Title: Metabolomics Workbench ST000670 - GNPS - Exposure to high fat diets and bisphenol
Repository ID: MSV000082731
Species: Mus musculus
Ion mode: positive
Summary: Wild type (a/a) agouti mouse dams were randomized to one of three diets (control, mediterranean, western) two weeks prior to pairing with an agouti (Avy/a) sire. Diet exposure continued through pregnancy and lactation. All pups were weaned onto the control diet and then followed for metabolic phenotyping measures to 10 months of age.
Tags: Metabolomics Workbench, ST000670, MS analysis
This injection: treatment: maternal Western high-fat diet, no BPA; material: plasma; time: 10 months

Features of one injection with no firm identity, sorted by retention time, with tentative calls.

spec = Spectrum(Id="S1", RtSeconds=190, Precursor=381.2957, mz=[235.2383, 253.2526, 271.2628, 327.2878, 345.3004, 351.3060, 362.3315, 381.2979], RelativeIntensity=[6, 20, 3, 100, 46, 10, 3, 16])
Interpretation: Tentatively the lipid MG 18:0 (C21H42O4, [M+Na]+). Confidence 0.54.
Assigned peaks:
  381.2979 = precursor
  345.3004 = C20H41O4+
  327.2878 = C20H39O3+
  253.2526 = C17H33O+

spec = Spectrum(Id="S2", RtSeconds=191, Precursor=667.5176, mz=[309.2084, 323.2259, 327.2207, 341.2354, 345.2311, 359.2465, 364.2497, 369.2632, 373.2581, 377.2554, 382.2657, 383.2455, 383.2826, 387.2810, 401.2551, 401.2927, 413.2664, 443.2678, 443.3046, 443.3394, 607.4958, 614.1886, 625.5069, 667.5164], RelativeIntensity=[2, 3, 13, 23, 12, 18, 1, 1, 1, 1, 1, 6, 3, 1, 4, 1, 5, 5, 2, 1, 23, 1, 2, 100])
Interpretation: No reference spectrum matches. Formula candidates: C38H72N2O5P+, score 0.30. Precursor loses C2H2O to 625.5069, C2H4O2 to 607.4958.

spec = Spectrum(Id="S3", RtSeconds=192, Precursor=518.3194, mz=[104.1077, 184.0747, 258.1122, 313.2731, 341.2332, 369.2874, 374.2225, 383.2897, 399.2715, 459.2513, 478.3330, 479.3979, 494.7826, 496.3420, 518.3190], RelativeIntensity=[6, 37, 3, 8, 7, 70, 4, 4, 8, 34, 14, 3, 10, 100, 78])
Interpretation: Ion formula C24H50NNaO7P+; adduct and structure open. Class: Glycerophospholipids. A better scan would help confirm this. Confidence 0.92.
Assigned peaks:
  518.3190 = precursor
  478.3330 = C24H49NO6P+
  459.2513 = C21H41NaO7P+
  383.2897 = C19H44O5P+
  313.2731 = C19H37O3+
  104.1077 = C5H14NO+

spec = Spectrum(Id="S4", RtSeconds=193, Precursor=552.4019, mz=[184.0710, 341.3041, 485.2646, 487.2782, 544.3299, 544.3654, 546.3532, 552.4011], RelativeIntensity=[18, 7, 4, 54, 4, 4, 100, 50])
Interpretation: Ion formula C28H59NO7P+; adduct and structure open. A better scan would help confirm this. Much of the strong signal is not assigned to this ion.

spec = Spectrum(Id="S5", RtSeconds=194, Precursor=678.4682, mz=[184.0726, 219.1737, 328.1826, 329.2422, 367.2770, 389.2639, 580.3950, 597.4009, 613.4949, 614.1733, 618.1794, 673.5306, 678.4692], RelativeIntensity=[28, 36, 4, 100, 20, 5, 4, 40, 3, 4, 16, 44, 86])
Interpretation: Tentatively the lipid PS O-29:1 (C35H68NO9P, [M+H]+). A better scan would help confirm this. Confidence 0.65.
Assigned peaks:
  678.4692 = precursor
  580.3950 = C29H59NO8P+
  219.1737 = C15H23O+
  184.0726 = C5H15NO4P+

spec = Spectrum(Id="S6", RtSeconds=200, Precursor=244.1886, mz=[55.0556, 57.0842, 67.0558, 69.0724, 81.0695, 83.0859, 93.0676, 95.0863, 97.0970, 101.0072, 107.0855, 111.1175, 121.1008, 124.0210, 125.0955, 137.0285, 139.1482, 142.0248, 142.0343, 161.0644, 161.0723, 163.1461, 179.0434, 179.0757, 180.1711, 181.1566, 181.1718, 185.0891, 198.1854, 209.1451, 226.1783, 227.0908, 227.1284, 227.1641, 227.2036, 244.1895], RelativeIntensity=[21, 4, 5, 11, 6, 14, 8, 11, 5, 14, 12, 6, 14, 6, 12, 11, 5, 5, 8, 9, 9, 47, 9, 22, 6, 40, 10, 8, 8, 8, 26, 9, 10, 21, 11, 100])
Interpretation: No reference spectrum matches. No formula scored well. Precursor loses H2O to 226.1783. Fragments with one fitting formula: 81.0695 C6H9+.

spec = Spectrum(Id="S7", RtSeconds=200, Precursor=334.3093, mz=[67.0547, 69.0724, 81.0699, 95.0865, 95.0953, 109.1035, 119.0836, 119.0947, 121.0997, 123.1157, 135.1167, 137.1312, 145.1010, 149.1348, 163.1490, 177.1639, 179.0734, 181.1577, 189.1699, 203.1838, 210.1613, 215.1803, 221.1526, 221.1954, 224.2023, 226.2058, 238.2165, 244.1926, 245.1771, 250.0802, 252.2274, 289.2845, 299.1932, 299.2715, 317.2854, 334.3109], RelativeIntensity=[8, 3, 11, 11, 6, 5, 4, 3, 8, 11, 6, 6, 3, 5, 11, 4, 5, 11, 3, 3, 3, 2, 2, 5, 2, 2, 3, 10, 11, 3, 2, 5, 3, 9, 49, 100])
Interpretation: Tentative composition C22H40NO+. Confidence 0.77.
Assigned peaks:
  334.3109 = precursor
  317.2854 = C22H37O+
  299.2715 = C22H35+
  238.2165 = C15H28NO+
  224.2023 = C14H26NO+
  181.1577 = C12H21O+
  177.1639 = C13H21+
  163.1490 = C12H19+
  145.1010 = C11H13+
  135.1167 = C10H15+
  95.0865 = C7H11+
  81.0699 = C6H9+
  67.0547 = C5H7+

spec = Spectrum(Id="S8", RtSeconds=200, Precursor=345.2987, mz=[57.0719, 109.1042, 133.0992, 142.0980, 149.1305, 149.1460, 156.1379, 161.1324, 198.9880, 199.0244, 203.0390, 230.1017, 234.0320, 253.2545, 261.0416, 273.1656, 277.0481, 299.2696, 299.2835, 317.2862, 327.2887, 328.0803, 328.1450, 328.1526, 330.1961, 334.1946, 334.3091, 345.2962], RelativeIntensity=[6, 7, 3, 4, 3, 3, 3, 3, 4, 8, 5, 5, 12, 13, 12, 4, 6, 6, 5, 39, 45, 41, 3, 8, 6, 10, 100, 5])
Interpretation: Ion formula C20H41O4+; adduct and structure open. Much of the strong signal is not assigned to this ion.
